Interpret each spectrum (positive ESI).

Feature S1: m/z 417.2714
{318.203, 45} <C14H28N3O5+ (C5H9NO lost)>, {300.190, 27}, {286.176, 131} <C13H24N3O4+>, {286.146, 25}, {268.166, 291} <C13H22N3O3+>, {245.185, 35}, {241.155, 48} <C12H21N2O3+>, {231.171, 604} <C11H23N2O3+>,
{229.156, 29}, {223.145, 40}, {217.156, 25}, {213.159, 25}, {201.124, 36}, {187.108, 715} <C8H15N2O3+>, {185.165, 36}, {183.113, 29},
{169.097, 134} <C8H13N2O2+>, {159.113, 999} <C7H15N2O2+>, {143.118, 47} <C7H15N2O+>, {141.102, 25}, {136.076, 30}, {132.102, 116} <C6H14NO2+>, {130.050, 28}, {129.102, 32},
{127.050, 34}, {120.081, 29}, {116.071, 101} <C5H10NO2+>, {114.092, 44} <C6H12NO+>, {111.092, 20}, {104.053, 55}, {101.071, 24}, {87.100, 31},
{87.055, 31}, {86.097, 778} <C5H12N+>, {84.081, 44} <C5H10N+>, {84.044, 36}
Call: C19H37N4O6+; most likely C19H36N4O6 as [M+H]+. No structure assigned. tR 249 s.

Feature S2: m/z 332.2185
{332.218, 65} <precursor>, {219.134, 430} <C9H19N2O4+>, {201.123, 274} <C9H17N2O3+>, {173.129, 376} <C8H17N2O2+>, {169.085, 29}, {155.118, 23}, {148.060, 30}, {132.102, 155} <C6H14NO2+>,
{129.102, 21}, {125.107, 23}, {120.081, 43} <C8H10N+>, {116.071, 47} <C5H10NO2+>, {110.071, 27}, {97.065, 22}, {86.097, 999} <C5H12N+>, {85.029, 22},
{84.081, 20}
Call: [M+H]+ of C15H29N3O5; a weak lead is Leu-Ser-Ile, CCC(C)C(NC(=O)C(CO)NC(=O)C(N)CC(C)C)C(=O)O or something close to it. tR 250 s.
Chance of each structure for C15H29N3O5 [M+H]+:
- 0.11 Ile-Ser-Ile, CCC(C)C(N)C(=O)NC(CO)C(=O)NC(C(=O)O)C(C)CC
- 0.06 Leu-Ser-Leu, CC(C)CC(N)C(=O)NC(CO)C(=O)NC(CC(C)C)C(=O)O
- 0.04 Ile-Ser-Leu, CCC(C)C(N)C(=O)NC(CO)C(=O)NC(CC(C)C)C(=O)O
- 0.04 Leu-Ser-Ile, CCC(C)C(NC(=O)C(CO)NC(=O)C(N)CC(C)C)C(=O)O
- 0.75 not listed

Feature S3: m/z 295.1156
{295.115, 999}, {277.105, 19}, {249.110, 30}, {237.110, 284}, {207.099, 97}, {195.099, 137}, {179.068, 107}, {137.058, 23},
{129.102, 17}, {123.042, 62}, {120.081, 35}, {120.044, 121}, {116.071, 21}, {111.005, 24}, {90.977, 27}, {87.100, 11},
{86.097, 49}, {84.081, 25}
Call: Mass differences fit CH2O2 to 249.110. Low-mass fragments fit 120.081 C8H10N+, 116.071 C5H10NO2+, 86.097 C5H12N+, 84.081 C5H10N+. tR 250 s.

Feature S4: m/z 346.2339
{346.234, 28} <precursor>, {328.224, 39}, {243.134, 25}, {233.150, 451} <C10H21N2O4+>, {215.139, 517} <C10H19N2O3+>, {204.052, 21}, {197.128, 69} <C10H17N2O2+>, {187.144, 875} <C9H19N2O2+>,
{169.134, 43} <C9H17N2O+>, {152.107, 56} <C9H14NO+>, {143.118, 21}, {142.123, 241} <C8H16NO+>, {133.061, 45} <C4H9N2O3+>, {132.102, 122} <C6H14NO2+>, {101.071, 46} <C4H9N2O+>, {87.056, 22},
{86.097, 999} <C5H12N+>, {84.045, 23}
Call: [M+H]+ of C16H31N3O5; a weak lead is Thr-Leu-Ile, CCC(C)C(NC(=O)C(CC(C)C)NC(=O)C(N)C(C)O)C(=O)O or something close to it. Likely class: Polypeptides. tR 252 s.
Chance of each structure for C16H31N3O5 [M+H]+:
- 0.13 Thr-Ile-Ile, CCC(C)C(NC(=O)C(NC(=O)C(N)C(C)O)C(C)CC)C(=O)O
- 0.07 Thr-Ile-Leu, CCC(C)C(NC(=O)C(N)C(C)O)C(=O)NC(CC(C)C)C(=O)O
- 0.05 Thr-Leu-Ile, CCC(C)C(NC(=O)C(CC(C)C)NC(=O)C(N)C(C)O)C(=O)O
- 0.75 not listed

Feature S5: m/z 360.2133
{229.119, 130} <C10H17N2O4+>, {201.123, 999} <C9H17N2O3+>, {184.097, 21}, {183.113, 54} <C9H15N2O2+>, {156.102, 113} <C8H14NO2+>, {141.102, 82} <C7H13N2O+>, {133.061, 21}, {132.102, 50} <C6H14NO2+>,
{88.039, 40} <C3H6NO2+>, {86.097, 329} <C5H12N+>
Call: [M+H]+ of C16H29N3O6; a weak lead is Asp-Leu-Ile, CCC(C)C(NC(=O)C(CC(C)C)NC(=O)C(N)CC(=O)O)C(=O)O or something close to it. Likely class: Polypeptides. tR 252 s.
Chance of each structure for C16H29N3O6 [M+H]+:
- 0.11 Asp-Ile-Ile, CCC(C)C(NC(=O)C(NC(=O)C(N)CC(=O)O)C(C)CC)C(=O)O
- 0.08 Asp-Leu-Ile, CCC(C)C(NC(=O)C(CC(C)C)NC(=O)C(N)CC(=O)O)C(=O)O
- 0.07 Asp-Leu-Leu, CC(C)CC(NC(=O)C(CC(C)C)NC(=O)C(N)CC(=O)O)C(=O)O
- 0.07 Asp-Ile-Leu, CCC(C)C(NC(=O)C(N)CC(=O)O)C(=O)NC(CC(C)C)C(=O)O
- 0.67 not listed

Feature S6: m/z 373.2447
{373.245, 22} <precursor>, {260.161, 38}, {243.134, 75} <C11H19N2O4+>, {242.150, 401} <C11H20N3O3+>, {225.123, 109} <C11H17N2O3+>, {214.155, 27}, {208.097, 67}, {197.129, 61} <C10H17N2O2+>,
{157.134, 59} <C8H17N2O+>, {143.118, 22}, {132.102, 45} <C6H14NO2+>, {131.118, 251} <C6H15N2O+>, {86.097, 999} <C5H12N+>, {84.044, 28}
Call: [M+H]+ of C17H32N4O5; a weak lead is Gln-Leu-Ile, CCC(C)C(NC(=O)C(CC(C)C)NC(=O)C(N)CCC(N)=O)C(=O)O or something close to it. tR 254 s.

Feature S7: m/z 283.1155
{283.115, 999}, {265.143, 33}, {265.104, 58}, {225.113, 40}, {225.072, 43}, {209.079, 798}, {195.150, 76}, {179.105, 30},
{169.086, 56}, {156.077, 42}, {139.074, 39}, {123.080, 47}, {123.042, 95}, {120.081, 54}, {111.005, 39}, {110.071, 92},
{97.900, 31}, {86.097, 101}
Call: Ranked ion formulas (unconfirmed): C10H15N6O4+ (73% of fragment height). Top candidate: [M+H]+ of C10H14N6O4. Under C10H15N6O4+: fragment formulas: 265.104 C10H13N6O3+, 209.079 C7H9N6O2+, 156.077 C6H10N3O2+, 110.071 C5H8N3+, 86.097 C5H12N+. tR 256 s.

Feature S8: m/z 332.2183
{332.216, 40} <precursor>, {314.207, 30}, {314.175, 43}, {219.134, 392} <C9H19N2O4+>, {201.123, 412} <C9H17N2O3+>, {183.113, 51} <C9H15N2O2+>, {173.129, 507} <C8H17N2O2+>, {155.119, 30},
{132.102, 233} <C6H14NO2+>, {125.107, 34}, {120.081, 25}, {86.097, 999} <C5H12N+>, {84.081, 28}
Call: [M+H]+ of C15H29N3O5; a weak lead is Leu-Ser-Ile, CCC(C)C(NC(=O)C(CO)NC(=O)C(N)CC(C)C)C(=O)O or something close to it. tR 256 s.
Chance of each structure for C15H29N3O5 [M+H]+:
- 0.11 Ile-Ser-Ile, CCC(C)C(N)C(=O)NC(CO)C(=O)NC(C(=O)O)C(C)CC
- 0.06 Leu-Ser-Leu, CC(C)CC(N)C(=O)NC(CO)C(=O)NC(CC(C)C)C(=O)O
- 0.04 Ile-Ser-Leu, CCC(C)C(N)C(=O)NC(CO)C(=O)NC(CC(C)C)C(=O)O
- 0.04 Leu-Ser-Ile, CCC(C)C(NC(=O)C(CO)NC(=O)C(N)CC(C)C)C(=O)O
- 0.75 not listed

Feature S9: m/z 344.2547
{245.186, 58} <C12H25N2O3+ (C5H9NO lost)>, {227.175, 44} <C12H23N2O2+>, {213.160, 229} <C11H21N2O2+>, {199.181, 146} <C11H23N2O+>, {185.165, 692} <C10H21N2O+>, {146.118, 28}, {86.097, 999} <C5H12N+>, {84.081, 31}
Call: [M+H]+ of C17H33N3O4; a weak lead is Val-Leu-Ile, CCC(C)C(NC(=O)C(CC(C)C)NC(=O)C(N)C(C)C)C(=O)O or something close to it. Likely class: Polypeptides. tR 259 s.

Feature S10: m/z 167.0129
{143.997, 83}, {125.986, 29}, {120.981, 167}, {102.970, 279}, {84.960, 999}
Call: Reads as inorganic or metal-containing ion. tR 260 s.

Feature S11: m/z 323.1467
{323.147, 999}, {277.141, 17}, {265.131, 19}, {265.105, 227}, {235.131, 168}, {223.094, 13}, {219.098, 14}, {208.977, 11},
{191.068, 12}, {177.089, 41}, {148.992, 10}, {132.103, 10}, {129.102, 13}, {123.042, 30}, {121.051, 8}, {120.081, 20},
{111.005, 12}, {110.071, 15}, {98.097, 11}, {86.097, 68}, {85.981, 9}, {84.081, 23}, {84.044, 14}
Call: Ranked ion formulas (unconfirmed): C13H19N6O4+ (80% of fragment height). Top candidate: [M+H]+ of C13H18N6O4. Under C13H19N6O4+: peaks explained: 277.141 C12H17N6O2+, 265.105 C10H13N6O3+, 235.131 C10H15N6O+, 223.094 C8H11N6O2+, 191.068 C7H7N6O+, 177.089 C7H9N6+, 129.102 C6H13N2O+, 120.081 C8H10N+, 110.071 C5H8N3+, 98.097 C6H12N+, 86.097 C5H12N+, 84.081 C5H10N+, 84.044 C4H6NO+. Mass differences fit C6H10O4 to 177.089. tR 263 s.

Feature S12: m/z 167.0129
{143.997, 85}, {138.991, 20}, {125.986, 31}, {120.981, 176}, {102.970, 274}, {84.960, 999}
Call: Reads as inorganic or metal-containing ion. tR 266 s.

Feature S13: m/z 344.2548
{231.171, 92} <C11H23N2O3+>, {213.160, 318} <C11H21N2O2+>, {185.165, 755} <C10H21N2O+>, {132.102, 32}, {86.097, 999} <C5H12N+>
Call: [M+H]+ of C17H33N3O4; a weak lead is Val-Leu-Ile, CCC(C)C(NC(=O)C(CC(C)C)NC(=O)C(N)C(C)C)C(=O)O or something close to it. Likely class: Polypeptides. tR 267 s.

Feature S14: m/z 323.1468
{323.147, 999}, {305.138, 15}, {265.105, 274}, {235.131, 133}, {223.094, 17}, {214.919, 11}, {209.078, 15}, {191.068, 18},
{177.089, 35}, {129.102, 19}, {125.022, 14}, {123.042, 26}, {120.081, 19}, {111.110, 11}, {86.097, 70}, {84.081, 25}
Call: Ranked ion formulas (unconfirmed): C13H19N6O4+ (88% of fragment height). Top candidate: [M+H]+ of C13H18N6O4. Under C13H19N6O4+: fragment formulas: 265.105 C10H13N6O3+, 235.131 C10H15N6O+, 223.094 C8H11N6O2+, 209.078 C7H9N6O2+, 191.068 C7H7N6O+, 177.089 C7H9N6+, 129.102 C6H13N2O+, 120.081 C8H10N+, 86.097 C5H12N+, 84.081 C5H10N+. Mass differences fit C6H10O4 to 177.089. tR 270 s.

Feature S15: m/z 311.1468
{311.147, 999} <precursor>, {293.138, 38}, {253.141, 55} <C12H22NaO4+ (C2H2O2 lost)>, {253.105, 70} <C11H18NaO5+ (C3H6O lost)>, {251.126, 28} <C12H20NaO4+ (C2H4O2 lost)>, {237.110, 625} <C11H18NaO4+ (C3H6O2 lost)>, {226.769, 26}, {223.095, 39} <C10H16NaO4+ (C4H8O2 lost)>,
{207.100, 36} <C10H16NaO3+>, {195.099, 22}, {193.084, 144} <C9H14NaO3+>, {181.084, 127} <C8H14NaO3+>, {179.068, 130} <C8H12NaO3+>, {166.087, 89}, {153.053, 28} <C6H10NaO3+>, {125.021, 79} <C4H6NaO3+>,
{123.042, 283} <C5H8NaO2+>, {121.102, 23}, {121.063, 33} <C6H10NaO+>, {120.081, 45}, {106.073, 37}, {105.070, 35} <C8H9+>, {95.060, 24}, {86.097, 50},
{84.081, 60}
Call: C14H24NaO6+; most likely C14H24O6 as [M+Na]+. No structure assigned. tR 270 s.

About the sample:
Species named by the depositors: Coral
MS platform: Q Exactive
Study: Coral Organelles
Keywords: Coral, non-targted metabolomics
